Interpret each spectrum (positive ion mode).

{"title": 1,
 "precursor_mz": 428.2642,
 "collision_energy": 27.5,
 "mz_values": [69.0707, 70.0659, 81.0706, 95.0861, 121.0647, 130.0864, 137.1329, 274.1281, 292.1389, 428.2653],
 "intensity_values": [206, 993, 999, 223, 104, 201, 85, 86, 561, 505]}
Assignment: Best ion formula, uncertain: C22H38NO7+. Estimated probability 0.58.
Assigned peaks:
  69.0707 C5H9+
  70.0659 C4H8N+
  81.0706 C6H9+
  95.0861 C7H11+
  121.0647 C8H9O+
  130.0864 C6H12NO2+
  137.1329 C10H17+
  274.1281 C12H20NO6+
  292.1389 C12H22NO7+
  428.2653 precursor

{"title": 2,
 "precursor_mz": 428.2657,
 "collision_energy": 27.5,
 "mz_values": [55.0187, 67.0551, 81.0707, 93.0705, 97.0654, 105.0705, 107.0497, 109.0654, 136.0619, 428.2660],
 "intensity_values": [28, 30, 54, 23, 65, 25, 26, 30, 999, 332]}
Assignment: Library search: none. Formula candidates: C23H34N5O3+, score 0.16. Small ions: 136.0619 C5H6N5+, 97.0654 C6H9O+.

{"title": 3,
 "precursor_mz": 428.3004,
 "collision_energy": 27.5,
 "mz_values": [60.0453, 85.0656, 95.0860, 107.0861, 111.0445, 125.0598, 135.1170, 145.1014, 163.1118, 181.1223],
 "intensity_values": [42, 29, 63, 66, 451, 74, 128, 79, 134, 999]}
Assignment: Likely formula C23H38O6 ([M+NH4]+, ion C23H42NO6+). Estimated probability 0.82.
Assigned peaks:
  95.0860 C7H11+
  107.0861 C8H11+
  111.0445 C6H7O2+
  125.0598 C7H9O2+
  135.1170 C10H15+
  145.1014 C11H13+
  163.1118 C11H15O+
  181.1223 C11H17O2+

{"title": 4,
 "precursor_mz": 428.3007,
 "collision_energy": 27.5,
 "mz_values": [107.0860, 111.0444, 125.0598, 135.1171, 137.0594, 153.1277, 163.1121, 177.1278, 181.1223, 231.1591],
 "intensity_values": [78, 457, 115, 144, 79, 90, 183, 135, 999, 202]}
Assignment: Likely formula C23H38O6 ([M+NH4]+, ion C23H42NO6+). Estimated probability 0.84.
Assigned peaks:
  107.0860 C8H11+
  111.0444 C6H7O2+
  125.0598 C7H9O2+
  135.1171 C10H15+
  137.0594 C8H9O2+
  153.1277 C10H17O+
  163.1121 C11H15O+
  177.1278 C12H17O+
  181.1223 C11H17O2+
  231.1591 C12H23O4+

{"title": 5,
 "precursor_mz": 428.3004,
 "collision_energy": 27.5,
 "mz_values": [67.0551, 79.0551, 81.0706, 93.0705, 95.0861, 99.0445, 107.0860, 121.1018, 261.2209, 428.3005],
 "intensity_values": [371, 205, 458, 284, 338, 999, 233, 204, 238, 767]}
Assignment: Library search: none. Formula: undetermined. Small ions: 121.1018 C9H13+, 107.0860 C8H11+, 99.0445 C5H7O2+, 95.0861 C7H11+, 93.0705 C7H9+, 81.0706 C6H9+.

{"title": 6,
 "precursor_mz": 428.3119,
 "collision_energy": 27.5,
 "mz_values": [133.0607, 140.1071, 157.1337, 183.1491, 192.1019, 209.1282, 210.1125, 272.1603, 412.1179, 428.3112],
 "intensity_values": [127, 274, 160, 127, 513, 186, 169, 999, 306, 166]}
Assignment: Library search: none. Formula: undetermined. Small ions: 157.1337 C8H17N2O+, 140.1071 C8H14NO+.

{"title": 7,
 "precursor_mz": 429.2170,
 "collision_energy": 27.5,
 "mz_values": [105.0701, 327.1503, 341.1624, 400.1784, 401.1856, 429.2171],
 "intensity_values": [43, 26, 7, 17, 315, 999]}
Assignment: Likely formula C27H28N2O3 ([M+H]+, ion C27H29N2O3+). Estimated probability 0.87.
Chance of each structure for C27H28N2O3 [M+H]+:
  CCN=c1cc2oc3cc(NCC)c(C)cc3c(-c3ccccc3C(=O)OC)c-2cc1C 0.45
  CCNc1cc2oc3cc(=NC)c(C)cc-3c(-c3ccccc3C(=O)OCC)c2cc1C 0.04
  something else 0.51
Assigned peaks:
  105.0701 C8H9+
  327.1503 C22H19N2O+
  401.1856 C25H25N2O3+ loss of C2H4
  429.2171 precursor

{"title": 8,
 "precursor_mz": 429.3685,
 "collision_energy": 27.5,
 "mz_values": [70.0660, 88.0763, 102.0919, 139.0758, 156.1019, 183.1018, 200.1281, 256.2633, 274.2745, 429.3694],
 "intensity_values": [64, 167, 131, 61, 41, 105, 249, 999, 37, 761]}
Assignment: Best ion formula, uncertain: C24H49N2O4+. Estimated probability 0.60.
Assigned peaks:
  70.0660 C4H8N+
  88.0763 C4H10NO+
  102.0919 C5H12NO+
  139.0758 C8H11O2+
  156.1019 C8H14NO2+
  183.1018 C10H15O3+
  200.1281 C10H18NO3+
  256.2633 C16H34NO+
  429.3694 precursor

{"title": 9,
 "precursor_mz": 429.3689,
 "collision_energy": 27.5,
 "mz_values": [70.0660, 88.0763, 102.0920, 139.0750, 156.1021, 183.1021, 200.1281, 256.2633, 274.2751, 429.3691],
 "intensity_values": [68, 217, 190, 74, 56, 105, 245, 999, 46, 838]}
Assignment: Best ion formula, uncertain: C24H49N2O4+. Estimated probability 0.60.
Assigned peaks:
  70.0660 C4H8N+
  88.0763 C4H10NO+
  102.0920 C5H12NO+
  139.0750 C8H11O2+
  156.1021 C8H14NO2+
  183.1021 C10H15O3+
  200.1281 C10H18NO3+
  256.2633 C16H34NO+
  274.2751 C16H36NO2+
  429.3691 precursor

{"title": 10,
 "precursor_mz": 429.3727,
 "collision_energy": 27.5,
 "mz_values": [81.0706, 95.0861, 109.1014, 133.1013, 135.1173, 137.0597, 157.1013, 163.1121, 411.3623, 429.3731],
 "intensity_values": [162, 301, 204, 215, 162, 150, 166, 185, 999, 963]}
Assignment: Likely formula C29H48O2 ([M+H]+, ion C29H49O2+). Estimated probability 0.74.
Chance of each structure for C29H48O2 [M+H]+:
  6alpha-hydroxystigmast-4-en-3-one, CCC(CCC(C)C1CCC2C3CC(O)C4=CC(=O)CCC4(C)C3CCC12C)C(C)C 0.13
  CCC(CCC(C)C1CCC2C3C(=O)C=C4CC(O)CCC4(C)C3CCC12C)C(C)C 0.08
  something else 0.79
Assigned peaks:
  81.0706 C6H9+
  95.0861 C7H11+
  109.1014 C8H13+
  133.1013 C10H13+
  135.1173 C10H15+
  137.0597 C8H9O2+
  157.1013 C12H13+
  163.1121 C11H15O+
  411.3623 C29H47O+ loss of H2O
  429.3731 precursor

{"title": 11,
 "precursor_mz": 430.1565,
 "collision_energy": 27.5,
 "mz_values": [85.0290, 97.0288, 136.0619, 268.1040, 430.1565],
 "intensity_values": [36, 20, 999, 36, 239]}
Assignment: [M+H]+ of C16H23N5O9; a weak lead is Nc1ncnc2c1ncn2C1OC(CO)C(OC2OC(CO)C(O)C(O)C2O)C1O or something close to it. Estimated probability 0.51.
Chance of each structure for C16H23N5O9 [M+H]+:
  Nc1ncnc2c1ncn2C1OC(CO)C(OC2OC(CO)C(O)C(O)C2O)C1O 0.24
  Nc1ncnc2c1ncn2C1OC(COC2OC(CO)C(O)C(O)C2O)C(O)C1O (in silico) 0.07
  something else 0.69
Assigned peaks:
  136.0619 C5H6N5+
  430.1565 precursor

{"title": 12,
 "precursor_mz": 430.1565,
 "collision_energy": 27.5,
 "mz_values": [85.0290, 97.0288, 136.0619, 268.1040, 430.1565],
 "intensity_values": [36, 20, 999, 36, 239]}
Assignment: [M+H]+ of C16H23N5O9; a weak lead is Nc1ncnc2c1ncn2C1OC(CO)C(OC2OC(CO)C(O)C(O)C2O)C1O or something close to it. Estimated probability 0.51.
Chance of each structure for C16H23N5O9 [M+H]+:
  Nc1ncnc2c1ncn2C1OC(CO)C(OC2OC(CO)C(O)C(O)C2O)C1O 0.24
  Nc1ncnc2c1ncn2C1OC(COC2OC(CO)C(O)C(O)C2O)C(O)C1O (in silico) 0.07
  something else 0.69
Assigned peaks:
  136.0619 C5H6N5+
  430.1565 precursor

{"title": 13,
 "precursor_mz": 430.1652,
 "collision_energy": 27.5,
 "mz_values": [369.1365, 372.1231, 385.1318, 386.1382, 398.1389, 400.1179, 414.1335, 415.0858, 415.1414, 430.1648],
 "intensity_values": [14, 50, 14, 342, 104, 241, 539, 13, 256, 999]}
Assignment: Likely formula C26H24NO5 ([M]+, ion C26H24NO5+). Estimated probability 0.78.
Assigned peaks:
  372.1231 C23H18NO4+ loss of C3H6O
  386.1382 C24H20NO4+ loss of C2H4O
  398.1389 C25H20NO4+ loss of CH4O
  400.1179 C24H18NO5+ loss of C2H6
  414.1335 C25H20NO5+ loss of CH4
  415.1414 C25H21NO5+•
  430.1648 precursor

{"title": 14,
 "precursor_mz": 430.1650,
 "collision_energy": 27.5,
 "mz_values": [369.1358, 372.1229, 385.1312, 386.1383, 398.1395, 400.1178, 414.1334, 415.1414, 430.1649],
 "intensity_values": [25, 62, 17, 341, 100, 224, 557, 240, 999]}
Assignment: Likely formula C26H24NO5 ([M]+, ion C26H24NO5+). Estimated probability 0.78.
Assigned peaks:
  372.1229 C23H18NO4+ loss of C3H6O
  386.1383 C24H20NO4+ loss of C2H4O
  398.1395 C25H20NO4+ loss of CH4O
  400.1178 C24H18NO5+ loss of C2H6
  414.1334 C25H20NO5+ loss of CH4
  415.1414 C25H21NO5+•
  430.1649 precursor

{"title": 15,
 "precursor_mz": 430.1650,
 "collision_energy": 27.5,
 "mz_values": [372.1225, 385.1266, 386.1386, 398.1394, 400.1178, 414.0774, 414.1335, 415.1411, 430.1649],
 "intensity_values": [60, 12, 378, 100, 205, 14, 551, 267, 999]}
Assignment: Likely formula C26H24NO5 ([M]+, ion C26H24NO5+). Estimated probability 0.78.
Assigned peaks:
  372.1225 C23H18NO4+ loss of C3H6O
  386.1386 C24H20NO4+ loss of C2H4O
  398.1394 C25H20NO4+ loss of CH4O
  400.1178 C24H18NO5+ loss of C2H6
  414.1335 C25H20NO5+ loss of CH4
  415.1411 C25H21NO5+•
  430.1649 precursor

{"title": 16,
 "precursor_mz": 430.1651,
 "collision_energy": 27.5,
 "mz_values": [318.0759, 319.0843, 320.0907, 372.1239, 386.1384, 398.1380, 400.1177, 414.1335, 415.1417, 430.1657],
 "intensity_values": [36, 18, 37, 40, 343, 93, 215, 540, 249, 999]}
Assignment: Likely formula C26H24NO5 ([M]+, ion C26H24NO5+). Estimated probability 0.78.
Assigned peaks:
  318.0759 C19H12NO4+
  320.0907 C19H14NO4+
  372.1239 C23H18NO4+ loss of C3H6O
  386.1384 C24H20NO4+ loss of C2H4O
  398.1380 C25H20NO4+ loss of CH4O
  400.1177 C24H18NO5+ loss of C2H6
  414.1335 C25H20NO5+ loss of CH4
  415.1417 C25H21NO5+•
  430.1657 precursor

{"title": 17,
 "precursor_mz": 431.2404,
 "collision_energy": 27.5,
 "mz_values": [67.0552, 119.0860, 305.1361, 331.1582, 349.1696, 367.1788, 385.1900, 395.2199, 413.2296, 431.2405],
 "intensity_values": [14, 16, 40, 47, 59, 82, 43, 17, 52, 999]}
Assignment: Best ion formula, uncertain: C23H36NaO6+.

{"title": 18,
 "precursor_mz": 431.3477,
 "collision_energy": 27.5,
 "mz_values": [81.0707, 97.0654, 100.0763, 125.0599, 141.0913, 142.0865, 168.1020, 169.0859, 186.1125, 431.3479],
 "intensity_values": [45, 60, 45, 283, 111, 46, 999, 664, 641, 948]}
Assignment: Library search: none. Formula candidates: C23H47N2O5+, score 0.72. If right, neutral C23H46N2O5, [M+H]+. Under C23H47N2O5+: assigned ions: 186.1125 C9H16NO3+, 169.0859 C9H13O3+, 168.1020 C9H14NO2+, 142.0865 C7H12NO2+, 141.0913 C8H13O2+, 125.0599 C7H9O2+, 100.0763 C5H10NO+, 97.0654 C6H9O+, 81.0707 C6H9+.

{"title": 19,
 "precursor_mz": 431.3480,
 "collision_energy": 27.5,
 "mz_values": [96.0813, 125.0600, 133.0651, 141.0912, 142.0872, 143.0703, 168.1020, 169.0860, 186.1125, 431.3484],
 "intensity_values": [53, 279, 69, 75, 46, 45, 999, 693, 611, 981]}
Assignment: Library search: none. Formula candidates: C23H47N2O5+, score 0.73. If right, neutral C23H46N2O5, [M+H]+. Under C23H47N2O5+: fragments: 186.1125 C9H16NO3+, 169.0860 C9H13O3+, 168.1020 C9H14NO2+, 143.0703 C7H11O3+, 142.0872 C7H12NO2+, 141.0912 C8H13O2+, 133.0651 C9H9O+, 125.0600 C7H9O2+, 96.0813 C6H10N+.

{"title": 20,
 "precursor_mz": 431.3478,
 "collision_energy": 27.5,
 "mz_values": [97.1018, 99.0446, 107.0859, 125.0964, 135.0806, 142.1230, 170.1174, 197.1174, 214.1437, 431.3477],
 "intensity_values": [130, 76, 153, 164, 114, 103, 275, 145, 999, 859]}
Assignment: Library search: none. Formula candidates: C23H47N2O5+, score 0.68. If right, neutral C23H46N2O5, [M+H]+. Under C23H47N2O5+: fragment formulas: 214.1437 C11H20NO3+, 197.1174 C11H17O3+, 170.1174 C9H16NO2+, 142.1230 C8H16NO+, 135.0806 C9H11O+, 125.0964 C8H13O+, 107.0859 C8H11+, 99.0446 C5H7O2+, 97.1018 C7H13+.

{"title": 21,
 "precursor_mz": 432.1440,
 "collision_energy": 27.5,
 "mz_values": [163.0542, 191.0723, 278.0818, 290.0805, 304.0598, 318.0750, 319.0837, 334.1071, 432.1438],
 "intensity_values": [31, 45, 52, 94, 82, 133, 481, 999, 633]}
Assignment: Likely formula C25H21NO6 ([M+H]+, ion C25H22NO6+). Estimated probability 0.74.
Chance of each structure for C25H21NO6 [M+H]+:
  COc1c(O)ccc2c1C(C1C=C(C)C(=O)O1)N(C)c1c-2ccc2cc3c(cc12)OCO3 (in silico) 0.07
  COc1ccc2c(c1OC)C(C1C=C(C)C(=O)O1)Nc1c-2ccc2cc3c(cc12)OCO3 (in silico) 0.07
  something else 0.86
Assigned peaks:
  278.0818 C17H12NO3+
  290.0805 C18H12NO3+
  304.0598 C18H10NO4+
  319.0837 C19H13NO4+•
  334.1071 C20H16NO4+ loss of C5H6O2
  432.1438 precursor

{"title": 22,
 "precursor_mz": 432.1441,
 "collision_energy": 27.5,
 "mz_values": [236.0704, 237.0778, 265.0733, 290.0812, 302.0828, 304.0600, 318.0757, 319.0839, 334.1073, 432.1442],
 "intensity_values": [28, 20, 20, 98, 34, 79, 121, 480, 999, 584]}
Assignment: Likely formula C25H21NO6 ([M+H]+, ion C25H22NO6+). Estimated probability 0.75.
Chance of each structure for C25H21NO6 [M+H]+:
  COc1c(O)ccc2c1C(C1C=C(C)C(=O)O1)N(C)c1c-2ccc2cc3c(cc12)OCO3 (in silico) 0.07
  COc1ccc2c(c1OC)C(C1C=C(C)C(=O)O1)Nc1c-2ccc2cc3c(cc12)OCO3 (in silico) 0.07
  something else 0.86
Assigned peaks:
  290.0812 C18H12NO3+
  304.0600 C18H10NO4+
  318.0757 C19H12NO4+
  319.0839 C19H13NO4+•
  334.1073 C20H16NO4+ loss of C5H6O2
  432.1442 precursor

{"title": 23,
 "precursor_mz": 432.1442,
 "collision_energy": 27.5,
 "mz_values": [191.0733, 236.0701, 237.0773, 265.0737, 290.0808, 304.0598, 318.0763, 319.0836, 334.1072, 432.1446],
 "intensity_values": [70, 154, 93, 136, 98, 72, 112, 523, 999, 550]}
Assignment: Likely formula C25H21NO6 ([M+H]+, ion C25H22NO6+). Estimated probability 0.71.
Chance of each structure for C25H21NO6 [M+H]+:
  COc1c(O)ccc2c1C(C1C=C(C)C(=O)O1)N(C)c1c-2ccc2cc3c(cc12)OCO3 (in silico) 0.07
  COc1ccc2c(c1OC)C(C1C=C(C)C(=O)O1)Nc1c-2ccc2cc3c(cc12)OCO3 (in silico) 0.07
  something else 0.86
Assigned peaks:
  236.0701 C15H10NO2+
  265.0737 C16H11NO3+•
  290.0808 C18H12NO3+
  304.0598 C18H10NO4+
  318.0763 C19H12NO4+
  319.0836 C19H13NO4+•
  334.1072 C20H16NO4+ loss of C5H6O2
  432.1446 precursor

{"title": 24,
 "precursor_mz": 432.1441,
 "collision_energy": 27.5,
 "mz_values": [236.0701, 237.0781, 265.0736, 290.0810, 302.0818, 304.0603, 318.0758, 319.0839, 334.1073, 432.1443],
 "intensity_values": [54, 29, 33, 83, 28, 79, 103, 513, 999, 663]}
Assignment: Likely formula C25H21NO6 ([M+H]+, ion C25H22NO6+). Estimated probability 0.74.
Chance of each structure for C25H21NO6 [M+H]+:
  COc1c(O)ccc2c1C(C1C=C(C)C(=O)O1)N(C)c1c-2ccc2cc3c(cc12)OCO3 (in silico) 0.07
  COc1ccc2c(c1OC)C(C1C=C(C)C(=O)O1)Nc1c-2ccc2cc3c(cc12)OCO3 (in silico) 0.07
  something else 0.86
Assigned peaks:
  236.0701 C15H10NO2+
  290.0810 C18H12NO3+
  304.0603 C18H10NO4+
  318.0758 C19H12NO4+
  319.0839 C19H13NO4+•
  334.1073 C20H16NO4+ loss of C5H6O2
  432.1443 precursor

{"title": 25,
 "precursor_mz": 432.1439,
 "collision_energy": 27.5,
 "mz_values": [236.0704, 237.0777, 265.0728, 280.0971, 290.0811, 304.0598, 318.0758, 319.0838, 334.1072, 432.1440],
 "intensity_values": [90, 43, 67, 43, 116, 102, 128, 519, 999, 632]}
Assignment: Likely formula C25H21NO6 ([M+H]+, ion C25H22NO6+). Estimated probability 0.73.
Chance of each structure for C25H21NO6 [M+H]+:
  COc1c(O)ccc2c1C(C1C=C(C)C(=O)O1)N(C)c1c-2ccc2cc3c(cc12)OCO3 (in silico) 0.07
  COc1ccc2c(c1OC)C(C1C=C(C)C(=O)O1)Nc1c-2ccc2cc3c(cc12)OCO3 (in silico) 0.07
  something else 0.86
Assigned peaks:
  236.0704 C15H10NO2+
  280.0971 C17H14NO3+
  290.0811 C18H12NO3+
  304.0598 C18H10NO4+
  318.0758 C19H12NO4+
  319.0838 C19H13NO4+•
  334.1072 C20H16NO4+ loss of C5H6O2
  432.1440 precursor

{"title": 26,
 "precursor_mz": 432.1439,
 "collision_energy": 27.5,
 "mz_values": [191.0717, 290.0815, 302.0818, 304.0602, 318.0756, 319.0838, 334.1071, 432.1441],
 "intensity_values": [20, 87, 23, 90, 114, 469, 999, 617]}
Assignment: Likely formula C25H21NO6 ([M+H]+, ion C25H22NO6+). Estimated probability 0.75.
Chance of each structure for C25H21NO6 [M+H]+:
  COc1c(O)ccc2c1C(C1C=C(C)C(=O)O1)N(C)c1c-2ccc2cc3c(cc12)OCO3 (in silico) 0.07
  COc1ccc2c(c1OC)C(C1C=C(C)C(=O)O1)Nc1c-2ccc2cc3c(cc12)OCO3 (in silico) 0.07
  something else 0.86
Assigned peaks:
  290.0815 C18H12NO3+
  304.0602 C18H10NO4+
  318.0756 C19H12NO4+
  319.0838 C19H13NO4+•
  334.1071 C20H16NO4+ loss of C5H6O2
  432.1441 precursor

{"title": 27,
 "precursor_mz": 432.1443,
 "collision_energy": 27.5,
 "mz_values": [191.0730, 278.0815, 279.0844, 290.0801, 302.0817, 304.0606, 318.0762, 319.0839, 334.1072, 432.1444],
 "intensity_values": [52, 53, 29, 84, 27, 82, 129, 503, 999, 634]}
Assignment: Likely formula C25H21NO6 ([M+H]+, ion C25H22NO6+). Estimated probability 0.74.
Chance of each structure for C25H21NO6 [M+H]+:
  COc1c(O)ccc2c1C(C1C=C(C)C(=O)O1)N(C)c1c-2ccc2cc3c(cc12)OCO3 (in silico) 0.07
  COc1ccc2c(c1OC)C(C1C=C(C)C(=O)O1)Nc1c-2ccc2cc3c(cc12)OCO3 (in silico) 0.07
  something else 0.86
Assigned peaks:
  278.0815 C17H12NO3+
  304.0606 C18H10NO4+
  318.0762 C19H12NO4+
  319.0839 C19H13NO4+•
  334.1072 C20H16NO4+ loss of C5H6O2
  432.1444 precursor

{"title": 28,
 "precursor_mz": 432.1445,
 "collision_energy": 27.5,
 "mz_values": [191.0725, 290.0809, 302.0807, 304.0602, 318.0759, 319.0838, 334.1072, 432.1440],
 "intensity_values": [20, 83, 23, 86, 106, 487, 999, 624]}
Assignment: Likely formula C25H21NO6 ([M+H]+, ion C25H22NO6+). Estimated probability 0.75.
Chance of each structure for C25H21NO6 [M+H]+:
  COc1c(O)ccc2c1C(C1C=C(C)C(=O)O1)N(C)c1c-2ccc2cc3c(cc12)OCO3 (in silico) 0.07
  COc1ccc2c(c1OC)C(C1C=C(C)C(=O)O1)Nc1c-2ccc2cc3c(cc12)OCO3 (in silico) 0.07
  something else 0.86
Assigned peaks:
  290.0809 C18H12NO3+
  304.0602 C18H10NO4+
  318.0759 C19H12NO4+
  319.0838 C19H13NO4+•
  334.1072 C20H16NO4+ loss of C5H6O2
  432.1440 precursor

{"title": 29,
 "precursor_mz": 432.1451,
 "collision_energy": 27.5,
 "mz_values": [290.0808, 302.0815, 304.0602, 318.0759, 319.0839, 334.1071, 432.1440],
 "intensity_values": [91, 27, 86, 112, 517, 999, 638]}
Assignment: Likely formula C25H21NO6 ([M+H]+, ion C25H22NO6+). Estimated probability 0.75.
Chance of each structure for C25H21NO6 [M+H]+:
  COc1c(O)ccc2c1C(C1C=C(C)C(=O)O1)N(C)c1c-2ccc2cc3c(cc12)OCO3 (in silico) 0.07
  COc1ccc2c(c1OC)C(C1C=C(C)C(=O)O1)Nc1c-2ccc2cc3c(cc12)OCO3 (in silico) 0.07
  something else 0.86
Assigned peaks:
  290.0808 C18H12NO3+
  304.0602 C18H10NO4+
  318.0759 C19H12NO4+
  319.0839 C19H13NO4+•
  334.1071 C20H16NO4+ loss of C5H6O2
  432.1440 precursor

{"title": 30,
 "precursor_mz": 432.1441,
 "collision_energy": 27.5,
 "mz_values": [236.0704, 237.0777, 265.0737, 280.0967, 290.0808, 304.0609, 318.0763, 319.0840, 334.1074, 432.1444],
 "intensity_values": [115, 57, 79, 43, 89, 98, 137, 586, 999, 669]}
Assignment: Likely formula C25H21NO6 ([M+H]+, ion C25H22NO6+). Estimated probability 0.72.
Chance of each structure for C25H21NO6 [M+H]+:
  COc1c(O)ccc2c1C(C1C=C(C)C(=O)O1)N(C)c1c-2ccc2cc3c(cc12)OCO3 (in silico) 0.07
  COc1ccc2c(c1OC)C(C1C=C(C)C(=O)O1)Nc1c-2ccc2cc3c(cc12)OCO3 (in silico) 0.07
  something else 0.86
Assigned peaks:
  236.0704 C15H10NO2+
  280.0967 C17H14NO3+
  290.0808 C18H12NO3+
  304.0609 C18H10NO4+
  318.0763 C19H12NO4+
  319.0840 C19H13NO4+•
  334.1074 C20H16NO4+ loss of C5H6O2
  432.1444 precursor

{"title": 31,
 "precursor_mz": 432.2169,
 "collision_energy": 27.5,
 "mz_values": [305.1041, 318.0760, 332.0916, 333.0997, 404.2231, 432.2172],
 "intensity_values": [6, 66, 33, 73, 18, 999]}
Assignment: Likely formula C27H30NO4 ([M]+, ion C27H30NO4+). Estimated probability 0.87.
Chance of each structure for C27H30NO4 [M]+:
  CCCCCCCCc1c2[n+](cc3c4c(ccc13)OCO4)CCc1cc3c(cc1-2)OCO3 0.48
  CCCCCCCCc1c2c3c(ccc2cc2[n+]1CCc1cc4c(cc1-2)OCO4)OCO3 0.09
  something else 0.43
Assigned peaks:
  318.0760 C19H12NO4+
  332.0916 C20H14NO4+
  333.0997 C20H15NO4+•
  404.2231 C26H30NO3+ loss of CO
  432.2172 precursor

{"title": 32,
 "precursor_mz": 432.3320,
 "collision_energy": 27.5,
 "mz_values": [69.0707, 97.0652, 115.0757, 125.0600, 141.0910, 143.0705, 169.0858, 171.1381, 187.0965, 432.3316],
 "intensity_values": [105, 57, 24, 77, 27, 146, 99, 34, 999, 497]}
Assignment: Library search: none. Formula candidates: C23H46NO6+, score 0.88. Under C23H46NO6+: assigned ions: 187.0965 C9H15O4+, 169.0858 C9H13O3+, 143.0705 C7H11O3+, 125.0600 C7H9O2+, 97.0652 C6H9O+, 69.0707 C5H9+.

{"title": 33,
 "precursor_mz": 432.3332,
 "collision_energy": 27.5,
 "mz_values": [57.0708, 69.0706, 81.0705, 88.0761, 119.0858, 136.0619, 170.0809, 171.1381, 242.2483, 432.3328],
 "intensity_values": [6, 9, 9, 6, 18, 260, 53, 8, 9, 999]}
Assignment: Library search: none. Formula candidates: C24H42N5O2+, score 0.14. Small ions: 136.0619 C5H6N5+, 119.0858 C9H11+.

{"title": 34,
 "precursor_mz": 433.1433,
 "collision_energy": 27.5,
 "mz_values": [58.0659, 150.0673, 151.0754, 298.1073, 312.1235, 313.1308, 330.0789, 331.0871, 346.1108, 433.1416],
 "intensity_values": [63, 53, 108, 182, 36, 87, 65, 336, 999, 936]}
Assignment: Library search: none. Formula candidates: C21H25N2O6S+, score 0.52. If right, neutral C21H24N2O6S, [M+H]+. Under C21H25N2O6S+: fragment formulas: 346.1108 C18H20NO4S+, 330.0789 C17H16NO4S+, 298.1073 C17H16NO4+, 151.0754 C9H11O2+, 58.0659 C3H8N+.

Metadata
Study organism: Coptis chinensis
MS platform: Q Exactive
Dataset: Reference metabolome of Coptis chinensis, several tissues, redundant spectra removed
